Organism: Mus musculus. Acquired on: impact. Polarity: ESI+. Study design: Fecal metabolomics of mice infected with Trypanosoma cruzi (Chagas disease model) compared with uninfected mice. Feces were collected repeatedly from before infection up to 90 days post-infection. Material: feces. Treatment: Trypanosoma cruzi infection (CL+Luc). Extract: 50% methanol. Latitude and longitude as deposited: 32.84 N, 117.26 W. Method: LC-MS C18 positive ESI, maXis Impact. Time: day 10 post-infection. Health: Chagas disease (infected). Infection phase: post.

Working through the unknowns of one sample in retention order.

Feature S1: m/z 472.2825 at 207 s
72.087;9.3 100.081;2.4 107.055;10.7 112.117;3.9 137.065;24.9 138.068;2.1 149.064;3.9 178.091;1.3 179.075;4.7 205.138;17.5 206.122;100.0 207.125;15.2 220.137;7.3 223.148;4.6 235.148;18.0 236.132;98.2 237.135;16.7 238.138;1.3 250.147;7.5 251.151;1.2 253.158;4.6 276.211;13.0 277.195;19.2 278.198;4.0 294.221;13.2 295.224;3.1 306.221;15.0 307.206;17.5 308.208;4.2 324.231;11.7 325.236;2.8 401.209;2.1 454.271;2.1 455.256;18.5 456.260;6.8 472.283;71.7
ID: Ion formula probably C26H38N3O5+. Estimated probability 0.64.
Structure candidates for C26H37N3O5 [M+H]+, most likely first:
COc1cc(CCC(=O)NCCCN(CCCCN)C(=O)CCc2ccc(O)cc2)ccc1O (in silico) (7%)
COc1cc(CCC(=O)NCCCCNCCCNC(=O)CCc2ccc(O)cc2)ccc1O (in silico) (3%)
none of these (90%)
Fragment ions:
223.148 = C17H19+
235.148 = C18H19+
455.256 = C26H35N2O5+
472.283 = C26H38N3O5+ precursor

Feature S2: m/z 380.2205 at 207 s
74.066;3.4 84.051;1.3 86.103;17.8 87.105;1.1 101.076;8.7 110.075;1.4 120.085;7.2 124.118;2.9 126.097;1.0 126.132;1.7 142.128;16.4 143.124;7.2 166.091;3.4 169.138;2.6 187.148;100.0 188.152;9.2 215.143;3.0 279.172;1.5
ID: C19H30N3O5+; most likely C19H29N3O5 as [M+H]+. No structure assigned. Class: Polypeptides. Estimated probability 0.92.
Structure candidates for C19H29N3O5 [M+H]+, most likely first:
Thr-Leu-Phe, CC(C)CC(NC(=O)C(N)C(C)O)C(=O)NC(Cc1ccccc1)C(=O)O (12%)
Thr-Ile-Phe, CCC(C)C(NC(=O)C(N)C(C)O)C(=O)NC(Cc1ccccc1)C(=O)O (11%)
none of these (77%)
Fragment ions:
187.148 = C14H19+

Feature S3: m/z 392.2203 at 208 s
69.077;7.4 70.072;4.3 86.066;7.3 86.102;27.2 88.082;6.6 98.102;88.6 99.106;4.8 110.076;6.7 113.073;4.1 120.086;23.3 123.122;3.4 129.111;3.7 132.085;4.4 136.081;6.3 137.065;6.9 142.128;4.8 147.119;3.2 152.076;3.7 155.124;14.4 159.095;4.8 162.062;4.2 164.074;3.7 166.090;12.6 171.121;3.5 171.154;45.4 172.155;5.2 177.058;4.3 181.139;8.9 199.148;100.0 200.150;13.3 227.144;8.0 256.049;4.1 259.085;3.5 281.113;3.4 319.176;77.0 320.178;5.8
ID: Ion formula probably C20H30N3O5+. A better scan would help confirm this.

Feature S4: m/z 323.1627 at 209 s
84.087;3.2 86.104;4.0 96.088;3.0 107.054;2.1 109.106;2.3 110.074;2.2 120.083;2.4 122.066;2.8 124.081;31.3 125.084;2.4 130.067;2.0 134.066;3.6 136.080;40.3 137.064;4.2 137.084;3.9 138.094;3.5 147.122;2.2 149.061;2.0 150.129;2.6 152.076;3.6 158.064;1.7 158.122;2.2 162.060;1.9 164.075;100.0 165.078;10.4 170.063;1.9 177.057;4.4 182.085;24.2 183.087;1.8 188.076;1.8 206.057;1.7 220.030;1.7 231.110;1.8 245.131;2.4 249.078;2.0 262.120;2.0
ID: Ion formula probably C16H23N2O5+. Some main peaks are unassigned, so the spectrum may be mixed.

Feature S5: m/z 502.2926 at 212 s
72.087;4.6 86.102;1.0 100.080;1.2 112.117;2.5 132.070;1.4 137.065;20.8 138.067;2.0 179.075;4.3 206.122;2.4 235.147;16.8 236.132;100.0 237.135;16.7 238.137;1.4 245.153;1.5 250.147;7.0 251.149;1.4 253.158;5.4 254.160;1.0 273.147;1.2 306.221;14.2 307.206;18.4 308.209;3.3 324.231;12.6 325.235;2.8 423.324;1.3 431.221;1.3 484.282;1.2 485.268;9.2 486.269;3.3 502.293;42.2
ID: Ion formula probably C27H40N3O6+. Estimated probability 0.60.
Structure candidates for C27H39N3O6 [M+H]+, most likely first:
COc1cc(CCC(=O)NCCCN(CCCCN)C(=O)CCc2ccc(O)c(OC)c2)ccc1O (in silico) (9%)
COc1cc(CCC(=O)NCCCCNCCCNC(=O)CCc2ccc(O)c(OC)c2)ccc1O (in silico) (4%)
none of these (87%)
Fragment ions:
250.147 = C14H20NO3+
324.231 = C17H30N3O3+
485.268 = C27H37N2O6+
502.293 = C27H40N3O6+ precursor

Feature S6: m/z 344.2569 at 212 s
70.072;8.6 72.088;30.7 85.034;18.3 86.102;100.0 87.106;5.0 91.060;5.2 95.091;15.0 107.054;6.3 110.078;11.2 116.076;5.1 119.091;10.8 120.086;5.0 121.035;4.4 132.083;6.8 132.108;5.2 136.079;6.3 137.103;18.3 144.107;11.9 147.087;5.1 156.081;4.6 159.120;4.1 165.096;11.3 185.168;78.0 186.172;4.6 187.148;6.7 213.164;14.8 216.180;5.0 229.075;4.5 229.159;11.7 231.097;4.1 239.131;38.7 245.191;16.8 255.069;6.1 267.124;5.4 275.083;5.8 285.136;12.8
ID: C17H34N3O4+; most likely C17H33N3O4 as [M+H]+. No structure assigned. Some main peaks are unassigned, so the spectrum may be mixed.

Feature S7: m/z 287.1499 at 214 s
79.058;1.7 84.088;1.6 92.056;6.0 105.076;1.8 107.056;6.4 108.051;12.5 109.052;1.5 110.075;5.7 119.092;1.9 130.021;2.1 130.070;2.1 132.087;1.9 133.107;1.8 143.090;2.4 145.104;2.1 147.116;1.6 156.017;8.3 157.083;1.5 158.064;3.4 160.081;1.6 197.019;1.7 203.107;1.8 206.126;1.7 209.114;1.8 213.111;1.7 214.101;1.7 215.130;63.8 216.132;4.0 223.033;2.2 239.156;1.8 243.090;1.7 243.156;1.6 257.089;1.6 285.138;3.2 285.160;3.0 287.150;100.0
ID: C12H24NaO6+; most likely C12H24O6 as [M+Na]+. No structure assigned. Class: Carboxylic acids and derivatives. A better scan would help confirm this. Estimated probability 0.83.
Structure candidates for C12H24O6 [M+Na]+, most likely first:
3-[2-[2-(2-propoxyethoxy)ethoxy]ethoxy]propanoic acid, CCCOCCOCCOCCOCCC(=O)O (39%)
none of these (61%)
Fragment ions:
215.130 = C11H19O4+
287.150 = C12H24NaO6+ precursor

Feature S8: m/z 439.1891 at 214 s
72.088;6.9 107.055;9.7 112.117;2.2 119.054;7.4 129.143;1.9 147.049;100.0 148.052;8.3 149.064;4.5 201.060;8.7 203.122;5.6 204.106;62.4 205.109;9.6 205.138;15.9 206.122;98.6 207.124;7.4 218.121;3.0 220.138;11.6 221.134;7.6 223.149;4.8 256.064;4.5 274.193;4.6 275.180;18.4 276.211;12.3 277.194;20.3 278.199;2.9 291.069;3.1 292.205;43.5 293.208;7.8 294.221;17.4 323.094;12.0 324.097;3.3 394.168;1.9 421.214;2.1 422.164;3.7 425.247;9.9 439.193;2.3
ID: Ion formula probably C24H27N2O6+. A better scan would help confirm this. Some main peaks are unassigned, so the spectrum may be mixed.
